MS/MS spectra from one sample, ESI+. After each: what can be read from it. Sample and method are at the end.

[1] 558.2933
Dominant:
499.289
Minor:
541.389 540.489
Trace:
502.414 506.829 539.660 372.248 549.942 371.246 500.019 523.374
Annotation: The ion is C26H50KNO7P+. This ion alone may not settle the call. RT 7.0 min.

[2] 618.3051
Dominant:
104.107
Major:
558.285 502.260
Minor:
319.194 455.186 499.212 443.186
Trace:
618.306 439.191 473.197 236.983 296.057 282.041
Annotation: Neutral losses: C2H4O2 to 558.285. By mass alone: 104.107 C5H14NO+. Commonly read as 104.107 (choline), though other structures fit. RT 7.0 min.

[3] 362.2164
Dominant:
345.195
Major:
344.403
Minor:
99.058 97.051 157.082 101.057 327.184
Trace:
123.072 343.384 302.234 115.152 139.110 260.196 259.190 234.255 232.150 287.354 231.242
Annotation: The ion is C17H32NO7+. This scan alone may not settle the call. RT 7.1 min.

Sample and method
Mass spectrometer: LTQ Velos ETD
Method: LC-MS/MS lipidomics, positive mode
Run type: pooled QC
Title: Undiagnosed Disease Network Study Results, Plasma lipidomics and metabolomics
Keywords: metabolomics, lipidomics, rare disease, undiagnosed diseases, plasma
